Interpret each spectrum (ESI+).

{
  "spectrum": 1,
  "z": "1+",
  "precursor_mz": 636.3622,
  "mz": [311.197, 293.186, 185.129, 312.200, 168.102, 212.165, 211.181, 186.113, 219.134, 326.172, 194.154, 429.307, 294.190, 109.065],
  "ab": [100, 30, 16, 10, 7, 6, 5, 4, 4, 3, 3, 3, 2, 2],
  "ann": ["C16H27N2O4+", "C16H25N2O3+", "C9H17N2O2+", "", "C9H14NO2+", "C12H22NO2+", "C12H23N2O+", "", "", "", "", "", "", ""]
}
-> Best ion formula, uncertain: C31H50N5O9+. A better scan would help confirm this. RT 3.8 min.

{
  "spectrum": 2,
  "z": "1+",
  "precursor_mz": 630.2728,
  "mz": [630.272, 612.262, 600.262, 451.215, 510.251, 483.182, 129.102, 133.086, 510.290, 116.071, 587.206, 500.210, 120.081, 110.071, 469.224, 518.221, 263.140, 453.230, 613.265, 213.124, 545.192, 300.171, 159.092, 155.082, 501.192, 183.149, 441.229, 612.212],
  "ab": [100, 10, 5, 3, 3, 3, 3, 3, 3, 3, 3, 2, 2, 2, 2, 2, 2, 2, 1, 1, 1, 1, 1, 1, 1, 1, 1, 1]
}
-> Precursor loses H2O to 612.262, CH2O to 600.262. Small ions: 159.092 C10H11N2+, 155.082 C7H11N2O2+, 120.081 C8H10N+, 116.071 C5H10NO2+. Commonly read as 120.081 (phenylalanine immonium), though other structures fit. Candidate ion formulas, none certain: C24H44N3O16+ 0.43. RT 3.5 min.

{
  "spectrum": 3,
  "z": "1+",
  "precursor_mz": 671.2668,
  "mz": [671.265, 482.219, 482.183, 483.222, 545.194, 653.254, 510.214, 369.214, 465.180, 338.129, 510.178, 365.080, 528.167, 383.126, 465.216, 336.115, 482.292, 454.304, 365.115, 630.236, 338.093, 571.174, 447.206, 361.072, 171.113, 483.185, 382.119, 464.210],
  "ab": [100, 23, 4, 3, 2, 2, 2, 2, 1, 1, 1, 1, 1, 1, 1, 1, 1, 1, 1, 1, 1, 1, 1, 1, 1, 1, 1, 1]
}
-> Unknown. RT 3.6 min.

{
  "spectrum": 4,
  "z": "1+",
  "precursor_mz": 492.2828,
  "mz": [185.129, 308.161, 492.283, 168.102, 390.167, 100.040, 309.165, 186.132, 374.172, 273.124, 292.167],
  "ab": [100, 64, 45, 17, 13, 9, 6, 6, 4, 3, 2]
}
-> Small ions: 100.040 C4H6NO2+. RT 3.5 min.

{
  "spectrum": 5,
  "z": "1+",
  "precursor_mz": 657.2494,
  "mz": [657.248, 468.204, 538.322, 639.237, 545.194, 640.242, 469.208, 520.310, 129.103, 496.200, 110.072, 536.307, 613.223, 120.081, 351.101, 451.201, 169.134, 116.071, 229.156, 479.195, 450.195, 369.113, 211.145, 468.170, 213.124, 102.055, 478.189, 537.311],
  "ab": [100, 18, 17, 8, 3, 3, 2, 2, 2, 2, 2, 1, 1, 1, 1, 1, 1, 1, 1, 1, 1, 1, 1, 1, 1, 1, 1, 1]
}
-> Precursor loses H2O to 639.237. Small ions: 169.134 C9H17N2O+, 129.103 C6H13N2O+, 120.081 C8H10N+. RT 3.4 min.

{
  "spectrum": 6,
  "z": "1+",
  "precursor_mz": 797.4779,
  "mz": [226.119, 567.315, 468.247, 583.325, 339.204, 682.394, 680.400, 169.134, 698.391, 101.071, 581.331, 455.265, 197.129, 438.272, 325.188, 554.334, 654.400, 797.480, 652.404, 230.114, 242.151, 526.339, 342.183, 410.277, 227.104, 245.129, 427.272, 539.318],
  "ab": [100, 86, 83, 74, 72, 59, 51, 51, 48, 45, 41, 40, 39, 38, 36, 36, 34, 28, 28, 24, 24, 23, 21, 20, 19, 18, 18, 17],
  "ann": ["C10H16N3O3+", "", "", "", "", "", "", "C9H17N2O+", "C35H52N7O8+ loss of C2H13NO3", "C4H9N2O+", "", "", "C10H17N2O2+", "", "", "C29H48NO9+", "", "C37H65N8O11+ (precursor)", "", "", "C11H20N3O3+", "", "", "", "", "C14H17N2O2+", "", ""]
}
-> Likely formula C37H64N8O11 ([M+H]+, ion C37H65N8O11+). A better scan would help confirm this. RT 3.5 min.

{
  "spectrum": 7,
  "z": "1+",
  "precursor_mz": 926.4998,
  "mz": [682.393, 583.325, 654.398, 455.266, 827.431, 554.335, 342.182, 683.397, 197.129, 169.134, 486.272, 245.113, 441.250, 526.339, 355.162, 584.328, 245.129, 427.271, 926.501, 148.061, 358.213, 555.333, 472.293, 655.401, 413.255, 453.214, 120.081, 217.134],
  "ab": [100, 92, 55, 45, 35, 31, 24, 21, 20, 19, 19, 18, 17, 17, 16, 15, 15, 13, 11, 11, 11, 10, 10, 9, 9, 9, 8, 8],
  "ann": ["", "", "", "", "C40H59N8O11+ loss of C5H9NO", "", "C19H24N3O3+", "", "C10H17N2O2+", "C9H17N2O+", "", "", "", "", "", "", "C14H17N2O2+", "", "C45H68N9O12+ (precursor)", "C5H10NO4+", "C20H28N3O3+", "", "", "", "", "", "C8H10N+", "C13H17N2O+"]
}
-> [M+H]+ of C45H67N9O12; a weak lead is CCC(C)C(NC(=O)C(Cc1ccccc1)NC(=O)C1CCCN1C(=O)C1CCCN1C(=O)C(N)C(C)C)C(=O)NC(CCC(N)=O)C(=O)N1CCCC1C(=O)NC(CCC(=O)O)C(=O)O or something close to it. RT 3.4 min.

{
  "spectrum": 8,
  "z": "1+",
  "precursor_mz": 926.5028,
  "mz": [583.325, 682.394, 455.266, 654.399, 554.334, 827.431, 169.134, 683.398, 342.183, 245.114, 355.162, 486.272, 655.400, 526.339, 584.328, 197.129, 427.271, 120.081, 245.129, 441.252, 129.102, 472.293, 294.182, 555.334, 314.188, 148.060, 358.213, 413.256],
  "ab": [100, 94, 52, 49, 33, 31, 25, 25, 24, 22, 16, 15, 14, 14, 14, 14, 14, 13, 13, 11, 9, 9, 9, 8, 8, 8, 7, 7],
  "ann": ["", "", "", "", "", "C40H59N8O11+ loss of C5H9NO", "C9H17N2O+", "", "", "", "", "", "", "", "", "C10H17N2O2+", "", "C8H10N+", "C14H17N2O2+", "", "C6H13N2O+", "", "C15H24N3O3+", "", "", "C5H10NO4+", "C20H28N3O3+", "C23H33N4O3+"]
}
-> [M+H]+ of C45H67N9O12; a weak lead is CCC(C)C(NC(=O)C(Cc1ccccc1)NC(=O)C1CCCN1C(=O)C1CCCN1C(=O)C(N)C(C)C)C(=O)NC(CCC(N)=O)C(=O)N1CCCC1C(=O)NC(CCC(=O)O)C(=O)O or something close to it. RT 3.5 min.

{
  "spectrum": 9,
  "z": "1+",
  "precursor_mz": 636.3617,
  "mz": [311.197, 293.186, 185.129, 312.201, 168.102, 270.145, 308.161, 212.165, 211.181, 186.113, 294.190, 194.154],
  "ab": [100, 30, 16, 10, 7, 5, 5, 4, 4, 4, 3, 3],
  "ann": ["C16H27N2O4+", "C16H25N2O3+", "C9H17N2O2+", "", "C9H14NO2+", "C12H20N3O4+", "C15H22N3O4+", "C12H22NO2+", "C12H23N2O+", "", "", ""]
}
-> Best ion formula, uncertain: C31H50N5O9+. A better scan would help confirm this. RT 3.5 min.

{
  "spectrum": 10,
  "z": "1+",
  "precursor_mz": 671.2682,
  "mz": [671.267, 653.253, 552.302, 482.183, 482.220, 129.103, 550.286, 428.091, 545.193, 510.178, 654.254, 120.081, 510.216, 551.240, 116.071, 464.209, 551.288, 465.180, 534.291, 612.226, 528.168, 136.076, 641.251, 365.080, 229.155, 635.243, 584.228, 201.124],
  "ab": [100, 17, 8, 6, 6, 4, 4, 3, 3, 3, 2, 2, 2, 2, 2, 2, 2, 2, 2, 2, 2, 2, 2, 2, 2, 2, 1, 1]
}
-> Small ions: 136.076 C8H10NO+, 129.103 C6H13N2O+, 120.081 C8H10N+, 116.071 C5H10NO2+. RT 3.4 min.

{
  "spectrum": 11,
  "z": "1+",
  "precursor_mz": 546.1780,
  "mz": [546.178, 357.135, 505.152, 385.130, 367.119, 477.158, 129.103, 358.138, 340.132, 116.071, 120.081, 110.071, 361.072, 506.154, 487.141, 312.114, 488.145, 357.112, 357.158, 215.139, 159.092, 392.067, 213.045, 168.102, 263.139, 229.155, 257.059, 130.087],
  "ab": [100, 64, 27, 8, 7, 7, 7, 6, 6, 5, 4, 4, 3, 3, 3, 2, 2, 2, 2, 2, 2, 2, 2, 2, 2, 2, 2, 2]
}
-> Small ions: 129.103 C6H13N2O+, 120.081 C8H10N+, 116.071 C5H10NO2+. RT 3.4 min.

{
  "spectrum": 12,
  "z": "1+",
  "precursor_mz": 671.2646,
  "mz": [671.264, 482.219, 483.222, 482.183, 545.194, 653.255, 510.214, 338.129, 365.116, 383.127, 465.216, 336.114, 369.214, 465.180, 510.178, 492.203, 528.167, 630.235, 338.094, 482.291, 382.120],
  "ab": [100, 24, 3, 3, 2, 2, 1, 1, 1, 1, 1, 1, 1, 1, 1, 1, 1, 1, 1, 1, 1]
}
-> Not annotated. RT 3.6 min.

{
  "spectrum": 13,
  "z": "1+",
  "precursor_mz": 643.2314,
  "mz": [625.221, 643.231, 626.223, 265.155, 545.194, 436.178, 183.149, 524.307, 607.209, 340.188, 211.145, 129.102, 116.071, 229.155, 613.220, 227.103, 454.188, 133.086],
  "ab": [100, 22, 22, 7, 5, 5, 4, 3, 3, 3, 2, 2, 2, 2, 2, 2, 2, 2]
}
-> Precursor loses H2O to 625.221. Candidate ion formulas, none certain: C35H35N2O10+ 0.45. RT 3.6 min.

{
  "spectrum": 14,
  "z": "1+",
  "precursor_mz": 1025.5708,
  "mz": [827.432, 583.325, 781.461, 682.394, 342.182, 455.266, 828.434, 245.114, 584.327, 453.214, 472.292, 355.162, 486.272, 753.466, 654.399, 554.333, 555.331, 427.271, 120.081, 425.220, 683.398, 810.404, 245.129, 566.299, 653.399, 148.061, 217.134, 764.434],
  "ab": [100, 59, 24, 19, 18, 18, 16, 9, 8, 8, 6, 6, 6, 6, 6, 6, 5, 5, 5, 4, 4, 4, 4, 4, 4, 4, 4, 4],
  "ann": ["", "", "", "", "C19H24N3O3+", "", "", "", "", "", "", "", "", "", "", "", "", "", "C8H10N+", "", "", "", "C14H17N2O2+", "", "", "", "", ""]
}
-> Best ion formula, uncertain: C50H77N10O13+. RT 3.6 min.

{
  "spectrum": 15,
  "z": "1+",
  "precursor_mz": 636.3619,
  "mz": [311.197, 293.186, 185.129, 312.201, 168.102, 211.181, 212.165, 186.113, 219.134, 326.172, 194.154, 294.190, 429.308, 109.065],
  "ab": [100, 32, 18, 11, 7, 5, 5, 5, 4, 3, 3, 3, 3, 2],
  "ann": ["C16H27N2O4+", "C16H25N2O3+", "C9H17N2O2+", "", "C9H14NO2+", "C12H23N2O+", "C12H22NO2+", "C9H16NO3+", "", "", "", "", "", ""]
}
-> Best ion formula, uncertain: C31H50N5O9+. A better scan would help confirm this. RT 3.7 min.

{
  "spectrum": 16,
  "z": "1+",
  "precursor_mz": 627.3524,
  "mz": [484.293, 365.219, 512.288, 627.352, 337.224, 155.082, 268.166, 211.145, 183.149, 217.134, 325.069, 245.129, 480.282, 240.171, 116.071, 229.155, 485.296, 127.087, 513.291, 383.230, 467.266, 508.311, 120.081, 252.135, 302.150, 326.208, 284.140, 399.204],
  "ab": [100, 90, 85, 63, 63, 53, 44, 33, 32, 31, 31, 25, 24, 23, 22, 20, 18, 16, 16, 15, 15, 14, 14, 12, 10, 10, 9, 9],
  "ann": ["C26H38N5O4+", "C18H29N4O4+", "C27H38N5O5+", "C32H47N6O7+ (precursor)", "C17H29N4O3+", "C7H11N2O2+", "C13H22N3O3+", "C11H19N2O2+", "C10H19N2O+", "C13H17N2O+", "C14H9N6O4+", "C14H17N2O2+", "C23H38N5O6+", "C12H22N3O2+", "C5H10NO2+", "C11H21N2O3+", "", "C6H11N2O+", "", "C18H31N4O5+", "C26H35N4O4+", "C25H42N5O6+", "C8H10N+", "C12H18N3O3+", "C16H20N3O3+", "C16H28N3O4+", "C16H18N3O2+", "C21H27N4O4+"]
}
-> Likely formula C32H46N6O7 ([M+H]+, ion C32H47N6O7+). RT 3.5 min.
Ranked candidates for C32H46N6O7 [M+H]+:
- CCC(C)C(NC(=O)C1CCCN1C(=O)CNC(=O)C1CCCN1C(=O)C(N)Cc1ccccc1)C(=O)N1CCCC1C(=O)O (in silico) 7%
- CC(C)CC(NC(=O)C1CCCN1C(=O)CNC(=O)C1CCCN1C(=O)C(N)Cc1ccccc1)C(=O)N1CCCC1C(=O)O (in silico) 5%
- not listed 88%

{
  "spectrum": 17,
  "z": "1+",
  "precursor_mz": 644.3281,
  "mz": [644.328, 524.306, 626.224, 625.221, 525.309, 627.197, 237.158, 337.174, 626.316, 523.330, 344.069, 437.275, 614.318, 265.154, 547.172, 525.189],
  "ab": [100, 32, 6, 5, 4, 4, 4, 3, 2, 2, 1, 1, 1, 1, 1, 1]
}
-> Not annotated. RT 3.6 min.

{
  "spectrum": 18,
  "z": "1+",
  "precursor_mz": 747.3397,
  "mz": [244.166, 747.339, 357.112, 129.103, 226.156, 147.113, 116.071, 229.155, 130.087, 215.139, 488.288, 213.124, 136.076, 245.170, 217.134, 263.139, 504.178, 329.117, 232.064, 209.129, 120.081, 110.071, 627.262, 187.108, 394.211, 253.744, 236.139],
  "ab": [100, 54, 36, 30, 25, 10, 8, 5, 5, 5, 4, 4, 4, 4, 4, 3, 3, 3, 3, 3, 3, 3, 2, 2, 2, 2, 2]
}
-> Small ions: 129.103 C6H13N2O+, 116.071 C5H10NO2+. RT 3.5 min.

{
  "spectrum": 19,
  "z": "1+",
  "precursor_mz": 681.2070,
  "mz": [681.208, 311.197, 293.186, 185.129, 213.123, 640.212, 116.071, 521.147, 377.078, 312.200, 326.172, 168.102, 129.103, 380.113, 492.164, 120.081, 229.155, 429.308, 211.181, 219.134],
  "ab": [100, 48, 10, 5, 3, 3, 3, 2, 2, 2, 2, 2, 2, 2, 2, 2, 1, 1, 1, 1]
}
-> Candidate ion formulas, none certain: C37H33N2O11+ 0.57; C25H37N4O18+ 0.13. If right, neutral C37H32N2O11, [M+H]+. Assuming C37H33N2O11+: fragment formulas: 377.078 C20H13N2O6+, 213.123 C10H17N2O3+, 185.129 C9H17N2O2+, 116.071 C5H10NO2+. RT 3.8 min.

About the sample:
Sample origin: Streptomyces sp.
Acquired on: Q Exactive
Study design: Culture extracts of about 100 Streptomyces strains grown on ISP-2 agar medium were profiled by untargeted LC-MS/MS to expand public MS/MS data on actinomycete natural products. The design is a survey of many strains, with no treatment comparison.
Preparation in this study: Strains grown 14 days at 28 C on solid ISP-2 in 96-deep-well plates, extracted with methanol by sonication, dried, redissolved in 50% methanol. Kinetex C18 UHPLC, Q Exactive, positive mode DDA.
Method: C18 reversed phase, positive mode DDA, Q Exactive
Time: 14 days
Extract: methanol
Medium: ISP-2 agar
Material: culture extract
Title: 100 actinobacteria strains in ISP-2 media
